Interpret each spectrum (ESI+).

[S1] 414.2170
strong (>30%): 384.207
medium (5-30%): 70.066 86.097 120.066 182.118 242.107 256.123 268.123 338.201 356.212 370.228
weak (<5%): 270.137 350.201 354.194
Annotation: Losses from the precursor: CH2O to 384.207. By mass alone: 120.066 C4H10NO3+, 86.097 C5H12N+. Tentative formulas, best first: C17H36NO8S+, score 0.16. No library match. Retention 12.2 min.

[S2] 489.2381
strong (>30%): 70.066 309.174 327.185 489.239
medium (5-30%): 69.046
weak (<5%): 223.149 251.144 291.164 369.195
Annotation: Losses from the precursor: C6H10O5 to 327.185, C6H12O6 to 309.174. Formula: undetermined. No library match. Retention 12.4 min.

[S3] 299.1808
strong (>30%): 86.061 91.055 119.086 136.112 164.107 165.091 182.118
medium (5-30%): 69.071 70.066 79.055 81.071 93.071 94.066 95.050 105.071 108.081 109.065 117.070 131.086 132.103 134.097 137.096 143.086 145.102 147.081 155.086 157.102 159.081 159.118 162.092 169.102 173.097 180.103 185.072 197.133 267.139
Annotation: By mass alone: 169.102 C13H13+, 164.107 C10H14NO+, 143.086 C11H11+, 137.096 C9H13O+, 136.112 C9H14N+, 134.097 C9H12N+, 132.103 C6H14NO2+, 119.086 C9H11+, 117.070 C9H9+, 109.065 C7H9O+, 108.081 C7H10N+, 105.071 C8H9+, 95.050 C6H7O+, 94.066 C6H8N+, 93.071 C7H9+, 91.055 C7H7+, 86.061 C4H8NO+, 81.071 C6H9+. Formula: undetermined. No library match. Retention 12.4 min.

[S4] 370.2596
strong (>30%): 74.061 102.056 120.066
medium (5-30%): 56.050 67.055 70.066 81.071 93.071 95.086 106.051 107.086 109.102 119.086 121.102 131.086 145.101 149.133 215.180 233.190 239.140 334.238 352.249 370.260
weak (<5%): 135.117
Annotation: C20H36NO5+; most likely C20H35NO5 as [M+H]+. No structure assigned. Confidence 0.84. Retention 12.3 min.
Fragment ions: 56.050 C3H6N+; 67.055 C5H7+; 70.066 C4H8N+; 74.061 C3H8NO+; 81.071 C6H9+; 93.071 C7H9+; 95.086 C7H11+; 102.056 C4H8NO2+; 106.051 C3H8NO3+; 107.086 C8H11+; 109.102 C8H13+; 119.086 C9H11+; 120.066 C4H10NO3+; 121.102 C9H13+; 131.086 C10H11+; 135.117 C10H15+; 145.101 C11H13+; 149.133 C11H17+; 233.190 C16H25O+; 334.238 C20H32NO3+ loss of 2 H2O; 352.249 C20H34NO4+ loss of H2O; 370.260 C20H36NO5+ precursor

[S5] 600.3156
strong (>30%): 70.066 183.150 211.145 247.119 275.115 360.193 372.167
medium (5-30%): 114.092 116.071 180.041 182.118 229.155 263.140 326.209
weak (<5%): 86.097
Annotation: Ion formula probably C29H42N7O7+. Confidence 0.62. Retention 12.3 min.
Fragment ions: 70.066 C4H8N+; 86.097 C5H12N+; 114.092 C6H12NO+; 116.071 C5H10NO2+; 180.041 C7H6N3O3+; 182.118 C10H16NO2+; 183.150 C10H19N2O+; 211.145 C11H19N2O2+; 229.155 C11H21N2O3+; 263.140 C14H19N2O3+; 326.209 C16H28N3O4+; 360.193 C19H26N3O4+; 372.167 C18H22N5O4+

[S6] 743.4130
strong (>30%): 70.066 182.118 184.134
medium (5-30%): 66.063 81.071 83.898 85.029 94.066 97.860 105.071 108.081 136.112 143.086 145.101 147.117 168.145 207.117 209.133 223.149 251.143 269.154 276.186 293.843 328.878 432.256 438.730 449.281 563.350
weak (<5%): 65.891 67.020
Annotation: [M+H]+ of C40H58N2O11; a weak lead is CC(C=CC=CC=CCNC(=O)C(CC(C)C)OC1OC(CO)C(O)C(O)C1O)=CC=CC=C(C)C(O)CC(=O)NC(C)=CC=CC=CC(C)C(=O)O or something close to it. Confidence 0.51. Retention 12.2 min.
Ranked candidates for C40H58N2O11 [M+H]+: CC(C=CC=CC=CCNC(=O)C(CC(C)C)OC1OC(CO)C(O)C(O)C1O)=CC=CC=C(C)C(O)CC(=O)NC(C)=CC=CC=CC(C)C(=O)O (16%); CC(C=CC=CC=CCNC(=O)C(O)CC(C)C)=CC=CC=C(C)C(O)CC(=O)NC(C)=CC=CC=CC(C)C(=O)OC1OC(CO)C(O)C(O)C1O (3%); not listed (81%)
Fragment ions: 70.066 C4H8N+; 81.071 C6H9+; 85.029 C4H5O2+; 94.066 C6H8N+; 105.071 C8H9+; 108.081 C7H10N+; 136.112 C9H14N+; 143.086 C11H11+; 147.117 C11H15+; 182.118 C10H16NO2+; 184.134 C10H18NO2+; 207.117 C16H15+; 209.133 C16H17+; 223.149 C17H19+; 269.154 C18H21O2+; 432.256 C28H34NO3+; 449.281 C28H37N2O3+; 563.350 C34H47N2O5+

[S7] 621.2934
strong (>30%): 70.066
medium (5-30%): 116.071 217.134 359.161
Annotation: Ion formula probably C33H41N4O8+. The call may need more than this one scan. Confidence 0.66. Retention 12.3 min.
Fragment ions: 70.066 C4H8N+; 116.071 C5H10NO2+; 217.134 C13H17N2O+; 359.161 C19H23N2O5+

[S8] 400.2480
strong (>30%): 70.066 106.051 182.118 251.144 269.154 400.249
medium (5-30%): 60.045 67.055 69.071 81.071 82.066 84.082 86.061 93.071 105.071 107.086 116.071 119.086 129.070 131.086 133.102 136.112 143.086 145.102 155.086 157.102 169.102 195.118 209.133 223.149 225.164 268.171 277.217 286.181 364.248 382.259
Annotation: By mass alone: 169.102 C13H13+, 157.102 C12H13+, 155.086 C12H11+, 145.102 C11H13+, 143.086 C11H11+, 136.112 C9H14N+, 133.102 C10H13+, 131.086 C10H11+, 129.070 C10H9+, 119.086 C9H11+, 116.071 C5H10NO2+, 107.086 C8H11+, 106.051 C3H8NO3+, 105.071 C8H9+, 93.071 C7H9+, 86.061 C4H8NO+. Formula: undetermined. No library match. Retention 12.4 min.

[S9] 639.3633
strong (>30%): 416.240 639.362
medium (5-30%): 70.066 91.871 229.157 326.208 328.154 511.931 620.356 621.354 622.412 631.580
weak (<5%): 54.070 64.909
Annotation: Losses from the precursor: H2O to 621.354. Tentative formulas, best first: C34H52N2NaO8+, score 0.59. If right, neutral C34H52N2O8, [M+Na]+. Assuming C34H52N2NaO8+: main product ions: 621.354 C34H50N2NaO7+, 328.154 C17H23NNaO4+, 229.157 C14H22NaO+, 70.066 C4H8N+. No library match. Retention 12.3 min.

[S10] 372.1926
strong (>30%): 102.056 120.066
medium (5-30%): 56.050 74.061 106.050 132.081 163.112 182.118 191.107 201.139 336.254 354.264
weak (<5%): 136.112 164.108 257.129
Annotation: Ion formula probably C20H26N3O4+. Confidence 0.86. Retention 12.2 min.
Fragment ions: 56.050 C3H6N+; 74.061 C3H8NO+; 102.056 C4H8NO2+; 106.050 C3H8NO3+; 120.066 C4H10NO3+; 132.081 C9H10N+; 136.112 C9H14N+; 163.112 C11H15O+; 164.108 C10H14NO+; 182.118 C10H16NO2+; 191.107 C12H15O2+; 201.139 C13H17N2+; 257.129 C15H17N2O2+

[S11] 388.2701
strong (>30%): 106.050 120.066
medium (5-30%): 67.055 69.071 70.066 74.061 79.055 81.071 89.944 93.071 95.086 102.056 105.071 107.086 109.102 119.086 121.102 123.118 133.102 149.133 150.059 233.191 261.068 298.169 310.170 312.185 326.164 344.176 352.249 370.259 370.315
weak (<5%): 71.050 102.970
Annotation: C20H38NO6+; most likely C20H37NO6 as [M+H]+. No structure assigned. Confidence 0.81. Retention 12.3 min.
Fragment ions: 67.055 C5H7+; 69.071 C5H9+; 70.066 C4H8N+; 71.050 C4H7O+; 74.061 C3H8NO+; 79.055 C6H7+; 81.071 C6H9+; 93.071 C7H9+; 95.086 C7H11+; 102.056 C4H8NO2+; 105.071 C8H9+; 106.050 C3H8NO3+; 107.086 C8H11+; 109.102 C8H13+; 119.086 C9H11+; 120.066 C4H10NO3+; 121.102 C9H13+; 123.118 C9H15+; 133.102 C10H13+; 149.133 C11H17+; 352.249 C20H34NO4+ loss of 2 H2O; 370.259 C20H36NO5+ loss of H2O

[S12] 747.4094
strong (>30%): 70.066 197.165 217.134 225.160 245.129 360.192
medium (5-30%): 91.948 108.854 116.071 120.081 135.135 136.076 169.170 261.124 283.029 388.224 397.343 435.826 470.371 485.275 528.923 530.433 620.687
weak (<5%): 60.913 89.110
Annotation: By mass alone: 169.170 C10H21N2+, 136.076 C8H10NO+, 120.081 C8H10N+, 116.071 C5H10NO2+. Formula: undetermined. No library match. Retention 12.3 min.

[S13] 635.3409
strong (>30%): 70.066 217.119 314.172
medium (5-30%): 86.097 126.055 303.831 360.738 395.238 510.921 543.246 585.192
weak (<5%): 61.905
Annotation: C30H47N6O9+; most likely C30H46N6O9 as [M+H]+. No structure assigned. Confidence 0.76. Retention 12.2 min.
Ranked candidates for C30H46N6O9 [M+H]+: CC(C)CC(NC(=O)C1CCCN1C(=O)C1CCC(=O)N1)C(=O)N1CCCC1C(=O)N1CCCC1C(=O)NC(C(=O)O)C(C)O (in silico) (12%); not listed (88%)
Fragment ions: 70.066 C4H8N+; 86.097 C5H12N+; 126.055 C6H8NO2+; 217.119 C9H17N2O4+; 314.172 C14H24N3O5+; 543.246 C27H35N4O8+ loss of C3H12N2O

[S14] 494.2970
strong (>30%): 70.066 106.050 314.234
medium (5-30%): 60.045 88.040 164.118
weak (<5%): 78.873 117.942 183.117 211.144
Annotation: Ion formula probably C23H44NO10+. Confidence 0.67. Retention 12.3 min.
Fragment ions: 60.045 C2H6NO+; 70.066 C4H8N+; 88.040 C3H6NO2+; 106.050 C3H8NO3+; 183.117 C14H15+; 314.234 C17H32NO4+

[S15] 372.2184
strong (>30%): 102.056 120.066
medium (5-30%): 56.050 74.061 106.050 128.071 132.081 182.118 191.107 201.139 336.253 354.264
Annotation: Ion formula C22H30NO4+; adduct and structure open. This scan alone may not settle the call. Confidence 0.90. Retention 12.2 min.
Fragment ions: 56.050 C3H6N+; 74.061 C3H8NO+; 102.056 C4H8NO2+; 106.050 C3H8NO3+; 120.066 C4H10NO3+; 128.071 C6H10NO2+; 132.081 C9H10N+; 182.118 C10H16NO2+; 191.107 C12H15O2+

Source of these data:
Organism: Bacillus amyloliquefaciens
Acquired on: Q Exactive
Preparation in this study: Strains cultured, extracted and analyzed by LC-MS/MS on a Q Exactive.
This injection: strain: GZYCT-4
Data set: Tiny Earth JGI strains Batch 1
Tags: Tiny Earth, JGI, Antibiotic Discovery
Accession: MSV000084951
